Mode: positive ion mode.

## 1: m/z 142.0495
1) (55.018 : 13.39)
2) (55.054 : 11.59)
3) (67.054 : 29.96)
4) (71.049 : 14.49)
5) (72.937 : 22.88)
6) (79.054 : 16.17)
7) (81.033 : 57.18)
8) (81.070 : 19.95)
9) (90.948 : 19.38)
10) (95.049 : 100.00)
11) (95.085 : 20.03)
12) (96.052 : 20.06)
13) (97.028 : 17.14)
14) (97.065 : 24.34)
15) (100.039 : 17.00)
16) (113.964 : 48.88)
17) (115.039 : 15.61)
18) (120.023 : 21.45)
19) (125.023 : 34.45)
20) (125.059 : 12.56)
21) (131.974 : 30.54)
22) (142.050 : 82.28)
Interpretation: Ion formula C6H8NO3+; adduct and structure open. This scan alone may not settle the call. tR 1.9 min.

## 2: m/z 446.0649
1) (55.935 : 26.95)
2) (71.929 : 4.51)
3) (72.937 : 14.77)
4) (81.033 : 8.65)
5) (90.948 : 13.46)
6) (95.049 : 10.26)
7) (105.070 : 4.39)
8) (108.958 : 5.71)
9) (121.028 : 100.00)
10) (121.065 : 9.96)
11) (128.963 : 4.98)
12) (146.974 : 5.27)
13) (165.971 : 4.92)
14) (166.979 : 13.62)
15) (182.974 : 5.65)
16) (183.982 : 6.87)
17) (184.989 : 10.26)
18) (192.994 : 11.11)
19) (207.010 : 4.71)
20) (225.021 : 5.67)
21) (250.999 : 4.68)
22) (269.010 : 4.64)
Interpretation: Low-mass fragments fit 121.065 C8H9O+, 95.049 C6H7O+, 81.033 C5H5O+. tR 1.9 min.

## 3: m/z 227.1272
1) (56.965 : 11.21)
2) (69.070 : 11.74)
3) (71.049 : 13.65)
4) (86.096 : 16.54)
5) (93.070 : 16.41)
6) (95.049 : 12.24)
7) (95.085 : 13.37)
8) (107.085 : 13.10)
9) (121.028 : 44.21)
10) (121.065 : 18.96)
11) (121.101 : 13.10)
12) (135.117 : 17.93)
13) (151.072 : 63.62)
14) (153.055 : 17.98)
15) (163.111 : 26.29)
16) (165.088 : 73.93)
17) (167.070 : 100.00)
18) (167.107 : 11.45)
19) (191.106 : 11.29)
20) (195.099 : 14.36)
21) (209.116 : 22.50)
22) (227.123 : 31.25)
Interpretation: Mass differences fit 2 H2O to 191.106, C2H4O2 to 167.107, CH2O2 + H2O to 163.111, C5H8O4 to 95.085. Low-mass fragments fit 167.107 C10H15O2+, 163.111 C11H15O+, 153.055 C8H9O3+, 135.117 C10H15+, 121.101 C9H13+, 121.065 C8H9O+, 107.085 C8H11+, 95.085 C7H11+, 95.049 C6H7O+, 93.070 C7H9+, 86.096 C5H12N+, 71.049 C4H7O+, 69.070 C5H9+. Often a marker: 86.096 (leucine or isoleucine immonium); isomers are possible. tR 1.9 min.

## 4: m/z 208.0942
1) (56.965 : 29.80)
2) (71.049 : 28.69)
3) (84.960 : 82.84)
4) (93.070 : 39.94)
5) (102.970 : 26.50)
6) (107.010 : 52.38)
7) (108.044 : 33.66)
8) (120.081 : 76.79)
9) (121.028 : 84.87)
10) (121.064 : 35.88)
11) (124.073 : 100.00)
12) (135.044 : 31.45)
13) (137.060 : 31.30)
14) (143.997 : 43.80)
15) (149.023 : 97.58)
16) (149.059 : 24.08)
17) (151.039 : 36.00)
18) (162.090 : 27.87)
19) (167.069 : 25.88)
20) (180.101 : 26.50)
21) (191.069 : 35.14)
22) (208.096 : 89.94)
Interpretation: Low-mass fragments fit 93.070 C7H9+, 71.049 C4H7O+. tR 1.9 min.

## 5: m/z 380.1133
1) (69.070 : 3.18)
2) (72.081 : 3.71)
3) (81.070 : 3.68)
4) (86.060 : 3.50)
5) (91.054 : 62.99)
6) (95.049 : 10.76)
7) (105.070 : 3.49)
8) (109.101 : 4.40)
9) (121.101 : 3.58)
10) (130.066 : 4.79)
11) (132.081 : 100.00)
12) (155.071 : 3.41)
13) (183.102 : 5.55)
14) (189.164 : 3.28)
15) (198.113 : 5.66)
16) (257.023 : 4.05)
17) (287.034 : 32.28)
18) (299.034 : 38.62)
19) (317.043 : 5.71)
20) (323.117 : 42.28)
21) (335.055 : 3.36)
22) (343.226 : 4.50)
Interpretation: Formula candidates: C16H23NNaO6S+ (score 0.11, explains 87%). Low-mass fragments fit 132.081 C9H10N+, 95.049 C6H7O+, 91.054 C7H7+. Often a marker: 91.054 (benzyl or tropylium); isomers are possible. tR 1.8 min.

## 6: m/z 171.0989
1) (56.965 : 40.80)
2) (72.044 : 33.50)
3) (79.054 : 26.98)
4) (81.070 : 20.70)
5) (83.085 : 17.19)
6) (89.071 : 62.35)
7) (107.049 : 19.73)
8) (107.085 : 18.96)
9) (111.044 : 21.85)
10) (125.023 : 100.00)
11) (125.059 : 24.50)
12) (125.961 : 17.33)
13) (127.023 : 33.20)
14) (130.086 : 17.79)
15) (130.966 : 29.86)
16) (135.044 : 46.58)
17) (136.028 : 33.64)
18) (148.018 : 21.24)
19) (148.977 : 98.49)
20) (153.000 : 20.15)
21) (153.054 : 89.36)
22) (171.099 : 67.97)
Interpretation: Low-mass fragments fit 130.086 C6H12NO2+, 125.059 C7H9O2+, 111.044 C6H7O2+. tR 1.8 min.

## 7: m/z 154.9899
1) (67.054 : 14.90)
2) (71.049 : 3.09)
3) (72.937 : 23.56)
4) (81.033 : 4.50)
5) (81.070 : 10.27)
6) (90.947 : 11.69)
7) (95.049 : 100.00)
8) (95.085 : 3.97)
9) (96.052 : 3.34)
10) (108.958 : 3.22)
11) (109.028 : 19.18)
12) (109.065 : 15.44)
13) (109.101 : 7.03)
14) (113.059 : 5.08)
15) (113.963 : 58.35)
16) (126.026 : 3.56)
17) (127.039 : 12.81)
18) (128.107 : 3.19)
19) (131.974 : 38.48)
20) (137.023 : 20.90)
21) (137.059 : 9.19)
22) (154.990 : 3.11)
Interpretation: Likely iron adduct ion: FeC4H7N2O+. This scan alone may not settle the call. (p = 0.91). tR 1.8 min.

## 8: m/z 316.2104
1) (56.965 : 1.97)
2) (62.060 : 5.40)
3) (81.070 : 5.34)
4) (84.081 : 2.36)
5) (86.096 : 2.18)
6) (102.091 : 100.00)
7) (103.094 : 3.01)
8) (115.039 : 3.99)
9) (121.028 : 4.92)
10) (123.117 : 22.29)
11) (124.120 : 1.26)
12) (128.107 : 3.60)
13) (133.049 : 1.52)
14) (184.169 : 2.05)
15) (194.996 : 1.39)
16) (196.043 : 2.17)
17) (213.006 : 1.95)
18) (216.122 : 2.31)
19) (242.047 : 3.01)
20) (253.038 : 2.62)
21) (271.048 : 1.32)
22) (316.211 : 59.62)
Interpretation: Ion C16H30NO5+, likely [M+H]+ of C16H29NO5; structure open. Likely class: Fatty Acyls. (p = 0.90). tR 2.0 min.
Candidates for C16H29NO5 [M+H]+, with the chance of each: COC(=O)CCC(=O)OCCN1C(C)(C)CC(O)CC1(C)C (11%) | CC1(C)CC(OC(=O)CCCC(=O)O)CC(C)(C)N1CCO (in silico) (3%) | COC(=O)CCC(=O)OC1CC(C)(C)N(CCO)C(C)(C)C1 (in silico) (3%) | not listed (83%)
Assigned peaks: 62.060 C2H8NO+ | 81.070 C6H9+ | 102.091 C5H12NO+ | 121.028 C7H5O2+ | 123.117 C9H15+ | 316.211 C16H30NO5+ (precursor)

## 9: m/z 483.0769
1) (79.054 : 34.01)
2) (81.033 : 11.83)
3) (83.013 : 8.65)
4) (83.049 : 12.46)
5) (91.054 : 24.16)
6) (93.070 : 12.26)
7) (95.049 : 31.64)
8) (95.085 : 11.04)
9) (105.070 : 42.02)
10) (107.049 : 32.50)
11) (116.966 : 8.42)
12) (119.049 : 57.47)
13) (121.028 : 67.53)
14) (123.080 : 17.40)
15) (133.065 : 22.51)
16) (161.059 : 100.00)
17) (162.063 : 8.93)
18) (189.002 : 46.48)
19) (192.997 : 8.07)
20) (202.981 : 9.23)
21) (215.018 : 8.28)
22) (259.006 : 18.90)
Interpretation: Formula candidates: C20H19O14+ (score 0.63, explains 90%). If C20H19O14+: main product ions: 215.018 C8H7O7+, 192.997 C5H5O8+, 189.002 C6H5O7+, 161.059 C10H9O2+, 133.065 C9H9O+, 123.080 C8H11O+, 121.028 C7H5O2+, 119.049 C8H7O+, 107.049 C7H7O+, 105.070 C8H9+, 95.085 C7H11+, 95.049 C6H7O+, 93.070 C7H9+, 91.054 C7H7+, 83.049 C5H7O+, 83.013 C4H3O2+, 81.033 C5H5O+, 79.054 C6H7+. tR 2.0 min.

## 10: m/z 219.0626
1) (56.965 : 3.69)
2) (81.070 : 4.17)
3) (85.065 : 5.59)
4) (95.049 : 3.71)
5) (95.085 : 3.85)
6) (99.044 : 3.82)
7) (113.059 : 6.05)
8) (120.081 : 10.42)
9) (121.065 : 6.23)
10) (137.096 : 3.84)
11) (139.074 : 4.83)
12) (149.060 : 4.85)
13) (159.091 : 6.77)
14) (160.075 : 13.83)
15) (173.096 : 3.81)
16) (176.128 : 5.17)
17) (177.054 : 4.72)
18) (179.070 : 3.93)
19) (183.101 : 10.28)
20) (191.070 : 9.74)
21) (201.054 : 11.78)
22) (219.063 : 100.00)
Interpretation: Low-mass fragments fit 121.065 C8H9O+, 113.059 C6H9O2+, 99.044 C5H7O2+, 95.085 C7H11+, 95.049 C6H7O+, 85.065 C5H9O+, 81.070 C6H9+. tR 1.9 min.

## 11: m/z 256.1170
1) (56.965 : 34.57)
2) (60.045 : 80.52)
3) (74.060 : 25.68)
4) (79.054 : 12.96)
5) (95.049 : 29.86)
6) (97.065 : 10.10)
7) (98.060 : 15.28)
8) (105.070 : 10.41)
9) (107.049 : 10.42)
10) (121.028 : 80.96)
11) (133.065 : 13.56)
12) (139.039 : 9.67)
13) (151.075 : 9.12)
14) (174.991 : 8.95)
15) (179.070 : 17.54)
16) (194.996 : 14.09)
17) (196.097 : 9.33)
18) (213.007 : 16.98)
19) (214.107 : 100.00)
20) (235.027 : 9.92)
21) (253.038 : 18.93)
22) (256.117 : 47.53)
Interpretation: Best ion formula, uncertain: C12H18NO5+. (p = 0.81). tR 2.0 min.
Assigned peaks: 60.045 C2H6NO+ | 74.060 C3H8NO+ | 79.054 C6H7+ | 95.049 C6H7O+ | 97.065 C6H9O+ | 98.060 C5H8NO+ | 105.070 C8H9+ | 107.049 C7H7O+ | 121.028 C7H5O2+ | 133.065 C9H9O+ | 139.039 C7H7O3+ | 151.075 C9H11O2+ | 179.070 C10H11O3+ (loss of C2H7NO2) | 196.097 C10H14NO3+ (loss of C2H4O2) | 214.107 C10H16NO4+ (loss of C2H2O) | 256.117 C12H18NO5+ (precursor)

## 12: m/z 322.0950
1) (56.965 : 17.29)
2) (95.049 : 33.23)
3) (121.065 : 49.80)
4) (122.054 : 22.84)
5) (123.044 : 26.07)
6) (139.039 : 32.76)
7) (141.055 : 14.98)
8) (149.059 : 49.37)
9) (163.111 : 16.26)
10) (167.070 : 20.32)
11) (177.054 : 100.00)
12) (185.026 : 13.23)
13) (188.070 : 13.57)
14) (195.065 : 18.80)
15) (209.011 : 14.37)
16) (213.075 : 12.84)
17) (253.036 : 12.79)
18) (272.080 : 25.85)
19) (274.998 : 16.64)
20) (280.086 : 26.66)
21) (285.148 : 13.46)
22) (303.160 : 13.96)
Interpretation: Best ion formula, uncertain: C12H20NO7S+. (p = 0.78). tR 1.8 min.
Assigned peaks: 95.049 C6H7O+ | 121.065 C8H9O+ | 123.044 C7H7O2+ | 139.039 C7H7O3+ | 141.055 C7H9O3+ | 149.059 C9H9O2+ | 163.111 C11H15O+ | 167.070 C9H11O3+ | 177.054 C10H9O3+ | 185.026 C8H9O3S+ | 188.070 C11H10NO2+ | 195.065 C10H11O4+ | 209.011 C6H9O6S+ | 213.075 C10H13O5+ | 253.036 C8H13O7S+ (loss of C4H7N) | 272.080 C8H18NO7S+ (loss of C4H2)

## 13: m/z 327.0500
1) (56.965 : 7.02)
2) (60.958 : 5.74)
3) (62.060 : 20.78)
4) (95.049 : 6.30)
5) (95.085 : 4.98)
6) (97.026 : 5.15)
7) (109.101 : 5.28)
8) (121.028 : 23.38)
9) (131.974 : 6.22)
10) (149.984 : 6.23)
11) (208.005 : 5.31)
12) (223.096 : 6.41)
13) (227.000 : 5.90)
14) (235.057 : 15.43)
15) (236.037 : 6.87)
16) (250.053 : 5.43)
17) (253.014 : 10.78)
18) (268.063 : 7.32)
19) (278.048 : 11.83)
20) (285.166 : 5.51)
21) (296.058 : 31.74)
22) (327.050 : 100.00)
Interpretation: Likely calcium adduct ion: CaC14H16O5Na+. (p = 0.55). tR 1.9 min.

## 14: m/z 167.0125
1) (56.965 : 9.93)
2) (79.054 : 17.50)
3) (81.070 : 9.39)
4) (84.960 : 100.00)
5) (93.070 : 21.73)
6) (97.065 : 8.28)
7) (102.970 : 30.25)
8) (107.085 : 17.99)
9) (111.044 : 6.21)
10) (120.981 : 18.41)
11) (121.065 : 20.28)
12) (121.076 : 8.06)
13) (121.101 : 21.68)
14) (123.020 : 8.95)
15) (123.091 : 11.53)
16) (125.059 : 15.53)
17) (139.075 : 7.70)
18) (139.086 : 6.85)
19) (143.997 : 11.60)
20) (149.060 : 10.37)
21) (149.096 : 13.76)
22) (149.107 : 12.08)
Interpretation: Likely calcium adduct ion: CaC5H7N2O2+. This scan alone may not settle the call. (p = 0.87). tR 1.8 min.

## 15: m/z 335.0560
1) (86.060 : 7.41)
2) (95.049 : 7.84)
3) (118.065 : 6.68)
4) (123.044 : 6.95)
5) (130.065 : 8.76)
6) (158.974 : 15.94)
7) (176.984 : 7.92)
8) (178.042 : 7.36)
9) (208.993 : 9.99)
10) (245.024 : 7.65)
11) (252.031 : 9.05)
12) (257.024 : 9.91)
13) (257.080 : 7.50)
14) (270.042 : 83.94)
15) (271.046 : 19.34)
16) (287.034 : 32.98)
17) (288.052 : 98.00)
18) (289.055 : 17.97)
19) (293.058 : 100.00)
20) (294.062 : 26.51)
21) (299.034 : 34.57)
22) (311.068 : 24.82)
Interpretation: Ion C13H17Cl2N2O4+, likely [M+H]+ of C13H16Cl2N2O4; structure open. tR 1.8 min.

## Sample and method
Species: Alternaria
Acquired on: Q Exactive
Material: fungal culture extract
Method: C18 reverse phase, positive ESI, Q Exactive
Extract: ethyl acetate
Time: 3 weeks
Project: Chemical and Genetic Fungal Diversity
Keywords: LCMS, ALTERNARIA
MassIVE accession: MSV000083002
